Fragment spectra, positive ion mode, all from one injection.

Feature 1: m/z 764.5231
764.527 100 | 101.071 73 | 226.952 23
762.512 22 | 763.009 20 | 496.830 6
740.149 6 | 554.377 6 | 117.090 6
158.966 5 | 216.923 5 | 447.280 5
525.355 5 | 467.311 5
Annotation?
Small ions: 101.071 C4H9N2O+. No confident formula. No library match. RT = 692 s

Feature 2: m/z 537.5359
282.279 100 <C18H36NO+> | 299.306 25 <C18H39N2O+> | 283.281 18
281.296 14 <C18H37N2+> | 300.310 5 | 537.534 4 <precursor>
Best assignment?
[M+H]+ of C34H68N2O2; a weak lead is N-[2-(hexadecanoylamino)ethyl]hexadecanamide, CCCCCCCCCCCCCCCC(=O)NCCNC(=O)CCCCCCCCCCCCCCC or something close to it. RT = 697 s.
Structure candidates for C34H68N2O2 [M+H]+, most likely first: N-[2-(hexadecanoylamino)ethyl]hexadecanamide, CCCCCCCCCCCCCCCC(=O)NCCNC(=O)CCCCCCCCCCCCCCC: 0.68; something else: 0.32

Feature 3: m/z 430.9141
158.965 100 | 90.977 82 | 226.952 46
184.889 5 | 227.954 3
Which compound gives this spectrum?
Probably not a sample metabolite as such: salt cluster ion, C6H6O12Na7+. RT = 733 s

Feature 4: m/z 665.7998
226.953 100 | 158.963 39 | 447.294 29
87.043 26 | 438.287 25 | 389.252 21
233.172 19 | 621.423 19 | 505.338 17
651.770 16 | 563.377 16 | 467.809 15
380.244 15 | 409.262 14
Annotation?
Small ions: 87.043 C4H7O2+. No confident formula. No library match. RT = 687 s

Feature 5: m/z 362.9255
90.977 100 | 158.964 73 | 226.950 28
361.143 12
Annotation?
Reads as inorganic or metal-containing ion. RT = 709 s

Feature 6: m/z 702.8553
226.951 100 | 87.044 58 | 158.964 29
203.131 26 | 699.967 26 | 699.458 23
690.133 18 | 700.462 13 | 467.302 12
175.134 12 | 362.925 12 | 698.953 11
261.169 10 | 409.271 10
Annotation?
Probably not a sample metabolite as such: salt cluster ion, C7H14O21P2Na9+. This scan alone may not settle the call. RT = 726 s

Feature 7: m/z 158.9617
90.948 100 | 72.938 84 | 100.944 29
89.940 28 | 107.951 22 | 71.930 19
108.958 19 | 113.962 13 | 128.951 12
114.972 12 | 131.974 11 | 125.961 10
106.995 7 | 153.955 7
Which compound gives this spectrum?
Reads as inorganic or metal-containing ion. RT = 749 s

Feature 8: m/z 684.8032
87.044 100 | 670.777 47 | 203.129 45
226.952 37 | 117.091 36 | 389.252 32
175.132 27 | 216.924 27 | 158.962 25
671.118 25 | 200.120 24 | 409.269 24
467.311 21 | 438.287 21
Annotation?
Reads as inorganic or metal-containing ion. This scan alone may not settle the call. RT = 703 s

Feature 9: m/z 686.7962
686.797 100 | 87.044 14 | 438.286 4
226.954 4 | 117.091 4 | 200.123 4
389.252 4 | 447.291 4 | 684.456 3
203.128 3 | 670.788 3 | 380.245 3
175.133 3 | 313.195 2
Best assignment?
Reads as inorganic or metal-containing ion. This scan alone may not settle the call. RT = 704 s

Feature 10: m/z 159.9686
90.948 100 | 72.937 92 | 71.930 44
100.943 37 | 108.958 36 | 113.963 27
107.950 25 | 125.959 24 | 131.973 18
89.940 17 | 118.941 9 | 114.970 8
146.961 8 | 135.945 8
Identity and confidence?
Reads as inorganic or metal-containing ion. RT = 752 s

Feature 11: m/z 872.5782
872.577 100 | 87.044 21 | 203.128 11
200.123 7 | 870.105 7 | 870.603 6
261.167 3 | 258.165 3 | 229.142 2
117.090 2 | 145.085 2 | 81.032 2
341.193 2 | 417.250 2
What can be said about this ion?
Small ions: 87.044 C4H7O2+. No confident formula. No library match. RT = 636 s

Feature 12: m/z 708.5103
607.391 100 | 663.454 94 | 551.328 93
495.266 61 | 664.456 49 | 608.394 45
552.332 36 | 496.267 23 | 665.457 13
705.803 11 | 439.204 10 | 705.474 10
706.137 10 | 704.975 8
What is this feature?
Precursor loses C2H7N to 663.454. Ranked ion formulas (unconfirmed): C37H76NO7P2+ (score 0.19, explains 77%). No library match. RT = 693 s

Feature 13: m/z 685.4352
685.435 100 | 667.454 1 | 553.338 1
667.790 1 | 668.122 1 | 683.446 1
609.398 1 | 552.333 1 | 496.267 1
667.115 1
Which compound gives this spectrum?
Ion formula probably C42H63NaO4P+. Another ion of the same compound would help confirm this. RT = 693 s

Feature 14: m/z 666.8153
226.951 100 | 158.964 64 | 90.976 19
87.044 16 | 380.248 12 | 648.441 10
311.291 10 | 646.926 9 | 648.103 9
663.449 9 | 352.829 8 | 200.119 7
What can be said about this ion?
Reads as inorganic or metal-containing ion. RT = 680 s

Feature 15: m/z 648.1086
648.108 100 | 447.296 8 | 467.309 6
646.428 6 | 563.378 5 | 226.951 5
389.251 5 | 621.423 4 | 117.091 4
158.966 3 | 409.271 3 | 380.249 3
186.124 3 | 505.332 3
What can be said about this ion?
Reads as inorganic or metal-containing ion. This scan alone may not settle the call. RT = 669 s

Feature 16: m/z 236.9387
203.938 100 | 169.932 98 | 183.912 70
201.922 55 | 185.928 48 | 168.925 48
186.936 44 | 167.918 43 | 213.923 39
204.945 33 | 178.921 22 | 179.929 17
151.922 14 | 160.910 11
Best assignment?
Reads as inorganic or metal-containing ion. RT = 751 s

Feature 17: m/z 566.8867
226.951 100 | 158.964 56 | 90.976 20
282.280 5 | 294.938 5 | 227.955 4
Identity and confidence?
Reads as inorganic or metal-containing ion. RT = 730 s

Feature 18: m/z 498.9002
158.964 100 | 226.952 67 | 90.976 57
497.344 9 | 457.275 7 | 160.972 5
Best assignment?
Probably not a sample metabolite as such: salt cluster ion, C7H3O10F6Na6+. RT = 716 s

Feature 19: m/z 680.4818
551.328 100 <C34H48O4P+> | 607.391 90 <C38H56O4P+> | 495.266 73 <C30H40O4P+>
663.454 72 <C42H64O4P+> | 677.409 46 | 608.394 44
552.334 37 | 664.457 36 <C42H65O4P+•> | 496.270 28
678.414 19 | 439.207 18 | 609.402 10 <C38H58O4P+>
665.454 5 | 553.328 5
What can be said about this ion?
[M+NH4]+ of C42H63O4P, probably Tris(2,4-di-tert-butylphenyl)phosphate, CC(C)(C)c1ccc(OP(=O)(Oc2ccc(C(C)(C)C)cc2C(C)(C)C)Oc2ccc(C(C)(C)C)cc2C(C)(C)C)c(C(C)(C)C)c1. RT = 694 s.
Structure candidates for C42H63O4P [M+NH4]+, most likely first: Tris(2,4-di-tert-butylphenyl)phosphate, CC(C)(C)c1ccc(OP(=O)(Oc2ccc(C(C)(C)C)cc2C(C)(C)C)Oc2ccc(C(C)(C)C)cc2C(C)(C)C)c(C(C)(C)C)c1: 0.82; something else: 0.18

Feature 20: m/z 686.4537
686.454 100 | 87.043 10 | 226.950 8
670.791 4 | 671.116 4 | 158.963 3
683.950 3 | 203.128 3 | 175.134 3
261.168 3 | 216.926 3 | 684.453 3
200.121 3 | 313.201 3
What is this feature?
Small ions: 87.043 C4H7O2+. No confident formula. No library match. RT = 700 s

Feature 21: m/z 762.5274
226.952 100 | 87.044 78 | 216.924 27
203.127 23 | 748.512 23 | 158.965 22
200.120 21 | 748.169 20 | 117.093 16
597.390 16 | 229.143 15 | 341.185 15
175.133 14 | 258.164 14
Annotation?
Small ions: 87.044 C4H7O2+. No confident formula. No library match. RT = 669 s

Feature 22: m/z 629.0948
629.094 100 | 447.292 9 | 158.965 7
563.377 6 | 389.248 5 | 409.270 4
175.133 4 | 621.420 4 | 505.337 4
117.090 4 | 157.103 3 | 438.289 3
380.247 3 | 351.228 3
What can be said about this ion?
Reads as inorganic or metal-containing ion. This scan alone may not settle the call. RT = 655 s

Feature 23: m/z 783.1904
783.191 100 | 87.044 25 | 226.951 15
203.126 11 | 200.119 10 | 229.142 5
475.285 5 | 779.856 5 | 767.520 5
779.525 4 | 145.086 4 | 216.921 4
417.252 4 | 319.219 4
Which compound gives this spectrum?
Small ions: 145.086 C7H13O3+, 87.044 C4H7O2+. No confident formula. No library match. RT = 702 s

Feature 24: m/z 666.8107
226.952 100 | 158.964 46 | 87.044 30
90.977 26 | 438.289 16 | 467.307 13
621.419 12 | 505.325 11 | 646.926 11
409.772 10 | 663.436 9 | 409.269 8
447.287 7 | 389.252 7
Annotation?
Reads as inorganic or metal-containing ion. RT = 702 s

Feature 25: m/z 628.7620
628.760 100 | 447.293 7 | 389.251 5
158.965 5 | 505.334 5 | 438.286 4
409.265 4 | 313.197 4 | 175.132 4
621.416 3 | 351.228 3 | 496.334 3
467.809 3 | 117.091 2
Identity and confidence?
Reads as inorganic or metal-containing ion. This scan alone may not settle the call. RT = 657 s

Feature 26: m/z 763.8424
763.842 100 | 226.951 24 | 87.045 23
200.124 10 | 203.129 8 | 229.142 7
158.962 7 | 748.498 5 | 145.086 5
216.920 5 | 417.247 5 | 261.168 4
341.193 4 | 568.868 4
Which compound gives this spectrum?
Small ions: 145.086 C7H13O3+, 87.045 C4H7O2+. No confident formula. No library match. RT = 671 s

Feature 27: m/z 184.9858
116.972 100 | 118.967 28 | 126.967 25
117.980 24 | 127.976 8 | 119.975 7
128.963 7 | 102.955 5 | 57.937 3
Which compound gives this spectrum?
Reads as inorganic or metal-containing ion. RT = 736 s

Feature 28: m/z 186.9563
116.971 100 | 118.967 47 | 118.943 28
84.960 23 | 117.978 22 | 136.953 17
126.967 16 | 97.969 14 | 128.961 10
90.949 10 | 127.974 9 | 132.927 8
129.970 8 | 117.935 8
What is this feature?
Reads as inorganic or metal-containing ion. RT = 742 s

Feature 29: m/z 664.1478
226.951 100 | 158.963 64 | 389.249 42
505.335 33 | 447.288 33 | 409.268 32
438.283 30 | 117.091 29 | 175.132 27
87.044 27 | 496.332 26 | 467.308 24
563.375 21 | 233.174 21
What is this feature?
Small ions: 117.091 C6H13O2+, 87.044 C4H7O2+. No confident formula. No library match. RT = 690 s

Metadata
Sample origin: Mus musculus
MS platform: maXis
Preparation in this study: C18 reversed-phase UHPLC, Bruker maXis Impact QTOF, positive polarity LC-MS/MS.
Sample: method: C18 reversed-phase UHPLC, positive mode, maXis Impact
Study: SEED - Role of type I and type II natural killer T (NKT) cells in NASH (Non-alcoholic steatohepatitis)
